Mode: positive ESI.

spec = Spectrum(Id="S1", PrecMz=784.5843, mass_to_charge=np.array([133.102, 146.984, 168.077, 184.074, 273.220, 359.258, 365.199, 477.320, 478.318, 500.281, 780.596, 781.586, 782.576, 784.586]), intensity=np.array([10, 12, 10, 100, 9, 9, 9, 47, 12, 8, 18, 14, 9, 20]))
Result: C44H83NO8P+; most likely C44H82NO8P as [M+H]+. No structure assigned. Observed at 10.3 min.
Peak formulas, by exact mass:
  m/z 133.102 C10H13+
  m/z 146.984 C4H4O4P+
  m/z 273.220 C19H29O+
  m/z 359.258 C23H35O3+
  m/z 500.281 C25H43NO7P+
  m/z 784.586 C44H83NO8P+ precursor

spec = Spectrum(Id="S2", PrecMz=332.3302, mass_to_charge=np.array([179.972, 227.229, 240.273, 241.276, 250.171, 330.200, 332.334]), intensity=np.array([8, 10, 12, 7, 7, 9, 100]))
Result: Best ion formula, uncertain: C23H42N+. Observed at 12.1 min.

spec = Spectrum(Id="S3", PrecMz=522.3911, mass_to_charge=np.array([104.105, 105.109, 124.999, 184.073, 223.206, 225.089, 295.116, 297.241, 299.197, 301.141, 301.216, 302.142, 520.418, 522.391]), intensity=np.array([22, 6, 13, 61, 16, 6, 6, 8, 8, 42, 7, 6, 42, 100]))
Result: Best ion formula, uncertain: C27H57NO6P+. Observed at 8.3 min.

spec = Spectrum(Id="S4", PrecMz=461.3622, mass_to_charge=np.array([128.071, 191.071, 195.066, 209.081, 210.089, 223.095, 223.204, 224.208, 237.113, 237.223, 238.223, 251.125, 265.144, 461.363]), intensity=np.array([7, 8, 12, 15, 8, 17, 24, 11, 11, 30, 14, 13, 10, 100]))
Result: Best ion formula, uncertain: C29H49O4+. Observed at 9.0 min.

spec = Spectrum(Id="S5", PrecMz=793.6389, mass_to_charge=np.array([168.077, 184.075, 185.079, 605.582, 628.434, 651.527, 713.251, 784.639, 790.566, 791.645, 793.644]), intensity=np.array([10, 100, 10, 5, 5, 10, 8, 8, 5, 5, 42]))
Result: C43H90N2O8P+; most likely C43H86NO8P as [M+NH4]+. No structure assigned. Class: Glycerophospholipids. Observed at 14.2 min.

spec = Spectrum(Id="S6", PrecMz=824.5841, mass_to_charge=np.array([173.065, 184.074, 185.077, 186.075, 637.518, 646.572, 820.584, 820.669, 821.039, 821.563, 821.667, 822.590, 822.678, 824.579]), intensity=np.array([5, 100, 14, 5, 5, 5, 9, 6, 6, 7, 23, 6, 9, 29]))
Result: C46H83NO9P+; most likely C46H82NO9P as [M+H]+. No structure assigned. Observed at 9.9 min.
Peak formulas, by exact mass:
  m/z 186.075 C8H12NO4+
  m/z 824.579 C46H83NO9P+ precursor

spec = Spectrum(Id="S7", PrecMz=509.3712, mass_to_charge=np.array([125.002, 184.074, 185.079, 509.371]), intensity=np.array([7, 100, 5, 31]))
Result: Tentatively the lipid SM 20:0;O2 (C25H53N2O6P, [M+H]+). Observed at 6.6 min.

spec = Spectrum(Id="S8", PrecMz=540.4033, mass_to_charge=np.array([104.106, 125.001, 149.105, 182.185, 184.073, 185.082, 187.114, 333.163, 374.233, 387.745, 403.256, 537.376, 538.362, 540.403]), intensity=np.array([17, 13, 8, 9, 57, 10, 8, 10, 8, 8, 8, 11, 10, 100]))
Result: Best ion formula, uncertain: C27H59NO7P+. Another ion of the same compound would help confirm this. Observed at 8.2 min.
Peak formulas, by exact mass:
  m/z 125.001 C2H6O4P+
  m/z 185.082 C9H13O4+
  m/z 374.233 C15H37NO7P+
  m/z 540.403 C27H59NO7P+ precursor

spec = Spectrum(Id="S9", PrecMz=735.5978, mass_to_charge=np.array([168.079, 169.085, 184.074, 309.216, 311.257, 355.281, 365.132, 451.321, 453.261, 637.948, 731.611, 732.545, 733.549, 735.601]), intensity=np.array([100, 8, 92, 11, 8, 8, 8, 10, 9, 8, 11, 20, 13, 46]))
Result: Probably PC O-32:1, C40H80NO7P, as [M+NH4]+. Observed at 8.7 min.
Peak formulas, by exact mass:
  m/z 168.079 C5H15NO3P+
  m/z 311.257 C19H35O3+
  m/z 451.321 C23H48O6P+
  m/z 735.601 C40H84N2O7P+ precursor

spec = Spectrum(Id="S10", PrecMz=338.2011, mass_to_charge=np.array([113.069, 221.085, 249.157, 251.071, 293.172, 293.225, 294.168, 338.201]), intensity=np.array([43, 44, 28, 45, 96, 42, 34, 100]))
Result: Best ion formula, uncertain: C15H25N6O3+. What was isolated is the M+1 isotope of that ion. Observed at 4.6 min.

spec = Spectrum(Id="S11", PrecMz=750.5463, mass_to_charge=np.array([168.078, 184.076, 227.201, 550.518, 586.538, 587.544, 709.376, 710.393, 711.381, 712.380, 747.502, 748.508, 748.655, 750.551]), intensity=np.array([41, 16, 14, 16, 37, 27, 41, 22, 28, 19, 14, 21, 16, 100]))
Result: Best ion formula, uncertain: C43H77NO7P+. A better scan would help confirm this. Observed at 11.3 min.
Peak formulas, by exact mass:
  m/z 168.078 C5H15NO3P+
  m/z 227.201 C14H27O2+
  m/z 550.518 C35H68NO3+
  m/z 750.551 C43H77NO7P+ precursor

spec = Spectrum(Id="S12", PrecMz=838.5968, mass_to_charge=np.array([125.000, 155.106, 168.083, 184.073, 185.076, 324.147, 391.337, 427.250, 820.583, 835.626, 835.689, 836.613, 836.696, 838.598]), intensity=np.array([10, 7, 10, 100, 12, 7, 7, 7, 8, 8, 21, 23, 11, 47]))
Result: Probably PS O-41:5, C47H84NO9P, as [M+H]+. Observed at 10.7 min.
Peak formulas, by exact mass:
  m/z 125.000 C2H6O4P+
  m/z 155.106 C9H15O2+
  m/z 324.147 C16H22NO6+
  m/z 427.250 C26H35O5+
  m/z 820.583 C47H83NO8P+ (H2O lost)
  m/z 838.598 C47H85NO9P+ precursor

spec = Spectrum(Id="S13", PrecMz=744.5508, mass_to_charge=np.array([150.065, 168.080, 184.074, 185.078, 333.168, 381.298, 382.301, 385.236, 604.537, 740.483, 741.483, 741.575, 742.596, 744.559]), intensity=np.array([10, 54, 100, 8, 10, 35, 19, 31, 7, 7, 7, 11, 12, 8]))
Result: Best ion formula, uncertain: C41H79NO8P+. Observed at 9.9 min.
Peak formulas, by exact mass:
  m/z 381.298 C23H41O4+
  m/z 744.559 C41H79NO8P+ precursor

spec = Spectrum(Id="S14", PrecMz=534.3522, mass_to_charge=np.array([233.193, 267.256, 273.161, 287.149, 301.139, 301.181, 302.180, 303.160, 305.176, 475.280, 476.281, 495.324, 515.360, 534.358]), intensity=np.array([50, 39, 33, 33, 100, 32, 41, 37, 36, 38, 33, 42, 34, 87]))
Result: Best ion formula, uncertain: C25H54NNaO7P+. Another ion of the same compound would help confirm this. Observed at 7.5 min.

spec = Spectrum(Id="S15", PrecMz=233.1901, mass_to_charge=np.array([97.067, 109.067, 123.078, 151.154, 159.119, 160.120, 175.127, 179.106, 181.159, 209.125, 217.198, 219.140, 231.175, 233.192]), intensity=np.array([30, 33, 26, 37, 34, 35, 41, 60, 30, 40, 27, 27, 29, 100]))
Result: Best ion formula, uncertain: C16H25O+. A better scan would help confirm this. Some main peaks are unassigned, so the spectrum may be mixed. Observed at 9.0 min.

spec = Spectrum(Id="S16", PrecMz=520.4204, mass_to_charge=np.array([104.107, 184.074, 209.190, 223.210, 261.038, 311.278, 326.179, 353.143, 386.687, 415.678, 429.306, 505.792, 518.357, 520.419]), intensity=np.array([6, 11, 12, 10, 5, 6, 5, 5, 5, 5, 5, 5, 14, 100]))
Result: Small ions: 104.107 C5H14NO+. No confident formula. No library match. Observed at 8.1 min.

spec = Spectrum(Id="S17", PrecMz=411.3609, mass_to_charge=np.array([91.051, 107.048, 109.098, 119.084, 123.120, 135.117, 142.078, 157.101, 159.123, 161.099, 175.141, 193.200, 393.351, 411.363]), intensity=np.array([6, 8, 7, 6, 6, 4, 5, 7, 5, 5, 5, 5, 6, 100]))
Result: Best ion formula, uncertain: C29H47O+. Observed at 12.2 min.

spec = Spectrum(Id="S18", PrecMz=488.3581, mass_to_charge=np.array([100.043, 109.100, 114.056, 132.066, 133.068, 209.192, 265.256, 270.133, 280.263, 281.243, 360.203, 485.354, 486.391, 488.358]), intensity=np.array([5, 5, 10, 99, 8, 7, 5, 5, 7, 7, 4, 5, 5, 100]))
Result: Small ions: 132.066 C5H10NO3+, 114.056 C5H8NO2+. No confident formula. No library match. Observed at 8.1 min.

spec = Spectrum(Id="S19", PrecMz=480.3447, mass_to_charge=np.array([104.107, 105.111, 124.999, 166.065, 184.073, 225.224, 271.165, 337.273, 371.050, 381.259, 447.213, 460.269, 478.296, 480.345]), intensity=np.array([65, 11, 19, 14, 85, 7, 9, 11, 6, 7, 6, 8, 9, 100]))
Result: Probably LPC O-16:1, C24H50NO6P, as [M+H]+. Observed at 7.3 min.
Peak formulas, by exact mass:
  m/z 104.107 C5H14NO+
  m/z 124.999 C2H6O4P+
  m/z 337.273 C21H37O3+
  m/z 381.259 C22H38O3P+ (C2H13NO3 lost)
  m/z 480.345 C24H51NO6P+ precursor

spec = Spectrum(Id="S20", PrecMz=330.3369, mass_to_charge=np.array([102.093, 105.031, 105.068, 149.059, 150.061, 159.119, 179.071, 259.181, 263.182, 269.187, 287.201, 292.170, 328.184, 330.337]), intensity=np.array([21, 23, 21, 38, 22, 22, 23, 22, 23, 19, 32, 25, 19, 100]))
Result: Best ion formula, uncertain: C20H44NO2+. Some main peaks are unassigned, so the spectrum may be mixed. Observed at 8.2 min.

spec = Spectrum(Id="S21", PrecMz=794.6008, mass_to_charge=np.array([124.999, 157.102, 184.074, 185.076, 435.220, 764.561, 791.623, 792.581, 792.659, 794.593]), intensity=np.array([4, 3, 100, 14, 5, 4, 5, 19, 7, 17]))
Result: Probably PC O-38:5, C46H84NO7P, as [M+H]+. Observed at 9.8 min.

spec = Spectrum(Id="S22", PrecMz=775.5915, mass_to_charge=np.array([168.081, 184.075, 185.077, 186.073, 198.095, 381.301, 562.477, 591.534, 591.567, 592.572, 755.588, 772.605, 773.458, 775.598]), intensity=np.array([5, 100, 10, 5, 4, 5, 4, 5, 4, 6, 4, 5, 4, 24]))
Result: Best ion formula, uncertain: C42H84N2O8P+. Observed at 9.9 min.
Peak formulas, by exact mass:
  m/z 168.081 C12H10N+
  m/z 775.598 C42H84N2O8P+ precursor

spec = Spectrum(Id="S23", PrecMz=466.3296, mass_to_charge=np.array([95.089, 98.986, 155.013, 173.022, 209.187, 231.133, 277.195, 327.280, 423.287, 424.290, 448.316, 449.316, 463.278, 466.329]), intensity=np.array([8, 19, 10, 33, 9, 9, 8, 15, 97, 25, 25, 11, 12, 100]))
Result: Best ion formula, uncertain: C23H49NO6P+. Observed at 7.8 min.
Peak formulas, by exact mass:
  m/z 173.022 C3H10O6P+
  m/z 277.195 C14H30O3P+
  m/z 423.287 C21H44O6P+ (C2H5N lost)
  m/z 448.316 C23H47NO5P+ (H2O lost)
  m/z 466.329 C23H49NO6P+ precursor

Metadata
Species: Tunicata
MS platform: Bruker Maxis qTOF
Preparation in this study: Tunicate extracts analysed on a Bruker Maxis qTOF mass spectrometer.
Sample: setting: South Africa marine collection; method: Bruker Maxis qTOF; material: tunicate extract
Study: South African Tunicate Collection
